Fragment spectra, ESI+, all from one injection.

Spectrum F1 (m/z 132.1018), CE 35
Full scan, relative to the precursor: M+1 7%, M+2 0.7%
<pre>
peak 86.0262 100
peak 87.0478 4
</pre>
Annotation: The ion is C6H14NO2+. A better scan would help confirm this. Some main peaks are unassigned, so the spectrum may be mixed. RT 784 s.

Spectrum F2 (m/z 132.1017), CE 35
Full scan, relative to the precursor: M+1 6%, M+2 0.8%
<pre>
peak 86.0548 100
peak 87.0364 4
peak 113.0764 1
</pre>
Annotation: Tentative composition C6H14NO2+. Some main peaks are unassigned, so the spectrum may be mixed. RT 786 s.

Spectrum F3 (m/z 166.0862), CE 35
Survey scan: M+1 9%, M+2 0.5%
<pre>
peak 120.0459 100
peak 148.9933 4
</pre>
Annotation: Tentatively Phenylalanine, NC(Cc1ccccc1)C(=O)O (C9H11NO2, [M+H]+). A better scan would help confirm this. RT 894 s.
Ranked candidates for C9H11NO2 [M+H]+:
  Phenylalanine, NC(Cc1ccccc1)C(=O)O 56%
  something else 44%
Peak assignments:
  120.0459 C7H6NO+

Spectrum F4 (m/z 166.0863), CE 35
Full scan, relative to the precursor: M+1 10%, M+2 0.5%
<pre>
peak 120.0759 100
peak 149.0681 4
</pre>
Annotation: Tentative composition C9H12NO2+. A better scan would help confirm this. Some main peaks are unassigned, so the spectrum may be mixed. RT 896 s.

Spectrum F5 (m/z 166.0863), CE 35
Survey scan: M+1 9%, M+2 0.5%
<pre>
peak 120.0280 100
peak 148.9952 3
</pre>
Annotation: Tentative composition C9H12NO2+. A better scan would help confirm this. Some main peaks are unassigned, so the spectrum may be mixed. RT 897 s.

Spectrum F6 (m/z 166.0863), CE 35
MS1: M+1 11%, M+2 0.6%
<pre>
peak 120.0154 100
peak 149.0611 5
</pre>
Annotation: Tentative composition C9H12NO2+. A better scan would help confirm this. Some main peaks are unassigned, so the spectrum may be mixed. RT 899 s.

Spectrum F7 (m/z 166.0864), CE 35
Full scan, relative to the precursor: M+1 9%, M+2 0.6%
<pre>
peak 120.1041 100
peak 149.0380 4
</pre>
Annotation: Tentative composition C9H12NO2+. A better scan would help confirm this. Some main peaks are unassigned, so the spectrum may be mixed. RT 900 s.

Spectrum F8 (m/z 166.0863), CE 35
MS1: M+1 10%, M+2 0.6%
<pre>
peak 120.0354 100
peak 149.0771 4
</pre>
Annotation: Tentative composition C9H12NO2+. A better scan would help confirm this. Some main peaks are unassigned, so the spectrum may be mixed. RT 902 s.

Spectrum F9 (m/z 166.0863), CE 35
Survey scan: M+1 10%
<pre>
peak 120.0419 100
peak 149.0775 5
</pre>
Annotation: The ion is C9H12NO2+. A better scan would help confirm this. Some main peaks are unassigned, so the spectrum may be mixed. RT 903 s.

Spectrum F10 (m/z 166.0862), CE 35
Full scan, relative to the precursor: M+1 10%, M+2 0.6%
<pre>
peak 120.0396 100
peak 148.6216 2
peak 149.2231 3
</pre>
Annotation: Tentative composition C9H12NO2+. A better scan would help confirm this. Some main peaks are unassigned, so the spectrum may be mixed. RT 905 s.

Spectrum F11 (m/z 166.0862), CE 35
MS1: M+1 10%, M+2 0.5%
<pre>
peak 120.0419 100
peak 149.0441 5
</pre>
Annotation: The ion is C9H12NO2+. A better scan would help confirm this. Some main peaks are unassigned, so the spectrum may be mixed. RT 906 s.

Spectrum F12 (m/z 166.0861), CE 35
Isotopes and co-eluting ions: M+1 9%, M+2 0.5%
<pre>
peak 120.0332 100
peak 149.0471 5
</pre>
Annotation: Tentative composition C9H12NO2+. A better scan would help confirm this. Some main peaks are unassigned, so the spectrum may be mixed. RT 908 s.

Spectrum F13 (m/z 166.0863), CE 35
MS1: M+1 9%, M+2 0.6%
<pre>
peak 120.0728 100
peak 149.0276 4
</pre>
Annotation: Tentative composition C9H12NO2+. A better scan would help confirm this. Some main peaks are unassigned, so the spectrum may be mixed. RT 909 s.

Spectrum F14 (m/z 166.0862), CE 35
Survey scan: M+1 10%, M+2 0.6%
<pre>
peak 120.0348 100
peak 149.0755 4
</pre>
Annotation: The ion is C9H12NO2+. A better scan would help confirm this. Some main peaks are unassigned, so the spectrum may be mixed. RT 911 s.

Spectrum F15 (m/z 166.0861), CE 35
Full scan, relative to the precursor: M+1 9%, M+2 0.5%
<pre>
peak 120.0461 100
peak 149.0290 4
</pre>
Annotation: The ion is C9H12NO2+. A better scan would help confirm this. Some main peaks are unassigned, so the spectrum may be mixed. RT 912 s.

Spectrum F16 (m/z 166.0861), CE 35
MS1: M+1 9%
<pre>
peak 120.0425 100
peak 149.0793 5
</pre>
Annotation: The ion is C9H12NO2+. A better scan would help confirm this. Some main peaks are unassigned, so the spectrum may be mixed. RT 914 s.

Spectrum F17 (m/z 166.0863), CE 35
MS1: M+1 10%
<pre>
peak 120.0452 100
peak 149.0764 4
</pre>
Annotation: The ion is C9H12NO2+. RT 915 s.
Ranked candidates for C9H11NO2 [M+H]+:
  benzocaine, CCOC(=O)c1ccc(N)cc1 11%
  CCOC(=O)Nc1ccccc1 4%
  something else 85%
Peak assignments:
  120.0452 C7H6NO+

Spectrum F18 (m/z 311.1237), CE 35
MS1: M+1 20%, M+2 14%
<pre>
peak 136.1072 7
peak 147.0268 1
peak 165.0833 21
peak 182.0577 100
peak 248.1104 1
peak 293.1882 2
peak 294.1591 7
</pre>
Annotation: [M+H]+ of C14H18N2O6; probably Glutamyltyrosine, NC(CCC(=O)NC(Cc1ccc(O)cc1)C(=O)O)C(=O)O or a near isomer. A better scan would help confirm this. RT 916 s.
Ranked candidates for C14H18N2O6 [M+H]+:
  Glutamyltyrosine, NC(CCC(=O)NC(Cc1ccc(O)cc1)C(=O)O)C(=O)O 28%
  alpha-Glutamyl-Tyrosine, NC(CCC(=O)O)C(=O)NC(Cc1ccc(O)cc1)C(=O)O 5%
  something else 67%

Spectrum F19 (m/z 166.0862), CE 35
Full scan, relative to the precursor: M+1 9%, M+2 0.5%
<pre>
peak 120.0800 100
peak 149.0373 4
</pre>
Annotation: The ion is C9H12NO2+. A better scan would help confirm this. RT 917 s.
Ranked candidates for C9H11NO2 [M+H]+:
  benzocaine, CCOC(=O)c1ccc(N)cc1 10%
  CCOC(=O)Nc1ccccc1 3%
  something else 87%
Peak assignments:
  120.0800 C8H10N+

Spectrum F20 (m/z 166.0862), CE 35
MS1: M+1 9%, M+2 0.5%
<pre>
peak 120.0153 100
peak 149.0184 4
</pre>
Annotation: The ion is C9H12NO2+. A better scan would help confirm this. Some main peaks are unassigned, so the spectrum may be mixed. RT 919 s.

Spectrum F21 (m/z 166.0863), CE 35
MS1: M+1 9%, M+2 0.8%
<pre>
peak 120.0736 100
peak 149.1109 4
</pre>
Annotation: The ion is C9H12NO2+. A better scan would help confirm this. Some main peaks are unassigned, so the spectrum may be mixed. RT 920 s.

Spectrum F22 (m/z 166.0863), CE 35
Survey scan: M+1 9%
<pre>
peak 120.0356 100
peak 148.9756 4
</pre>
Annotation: The ion is C9H12NO2+. A better scan would help confirm this. Some main peaks are unassigned, so the spectrum may be mixed. RT 922 s.

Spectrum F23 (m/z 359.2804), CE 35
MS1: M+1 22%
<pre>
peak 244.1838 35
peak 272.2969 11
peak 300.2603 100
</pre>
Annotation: Tentative composition C21H35N4O+. A better scan would help confirm this. Some main peaks are unassigned, so the spectrum may be mixed. RT 962 s.

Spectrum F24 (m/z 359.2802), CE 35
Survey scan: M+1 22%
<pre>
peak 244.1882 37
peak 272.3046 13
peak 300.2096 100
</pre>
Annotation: Tentative composition C21H35N4O+. A better scan would help confirm this. RT 965 s.
Ranked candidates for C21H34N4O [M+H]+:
  CC(=NN)C1(O)CCC2C3CCC4=CC(=NN)CCC4(C)C3CCC21C 30%
  something else 70%
Peak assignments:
  300.2096 C18H26N3O+

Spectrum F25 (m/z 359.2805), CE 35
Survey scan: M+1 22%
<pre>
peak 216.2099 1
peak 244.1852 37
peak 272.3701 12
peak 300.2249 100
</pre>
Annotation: Tentative composition C21H35N4O+. A better scan would help confirm this. Some main peaks are unassigned, so the spectrum may be mixed. RT 969 s.

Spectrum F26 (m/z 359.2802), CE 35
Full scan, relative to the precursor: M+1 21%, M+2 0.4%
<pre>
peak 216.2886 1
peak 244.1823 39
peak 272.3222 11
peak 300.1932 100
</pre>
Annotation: Tentative composition C21H35N4O+. A better scan would help confirm this. RT 976 s.

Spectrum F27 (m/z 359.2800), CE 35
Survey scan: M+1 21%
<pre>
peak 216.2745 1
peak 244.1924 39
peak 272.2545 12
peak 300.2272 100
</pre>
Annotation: Tentative composition C21H35N4O+. A better scan would help confirm this. Some main peaks are unassigned, so the spectrum may be mixed. RT 979 s.

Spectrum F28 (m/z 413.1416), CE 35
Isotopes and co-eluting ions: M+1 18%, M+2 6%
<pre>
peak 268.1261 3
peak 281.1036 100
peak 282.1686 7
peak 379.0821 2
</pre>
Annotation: Likely siloxane background ion. A better scan would help confirm this. RT 1009 s.

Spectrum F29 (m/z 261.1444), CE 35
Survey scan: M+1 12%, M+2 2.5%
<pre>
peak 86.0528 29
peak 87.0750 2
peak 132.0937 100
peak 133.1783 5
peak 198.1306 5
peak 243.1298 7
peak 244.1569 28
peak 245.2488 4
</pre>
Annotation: Ion C11H21N2O5+, likely [M+H]+ of C11H20N2O5; structure open. Likely class: Carboxylic acids and derivatives. A better scan would help confirm this. RT 1018 s.
Ranked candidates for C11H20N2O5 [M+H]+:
  gamma-Glutamylleucine, CC(C)CC(NC(=O)CCC(N)C(=O)O)C(=O)O 10%
  something else 90%

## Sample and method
Listed for the study as a whole: Physcomitrium patens, blank sample
MS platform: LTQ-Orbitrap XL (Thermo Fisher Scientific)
Sample metadata: treatment: 18O treatment; tissue: gametophore; organism: Physcomitrium patens
Data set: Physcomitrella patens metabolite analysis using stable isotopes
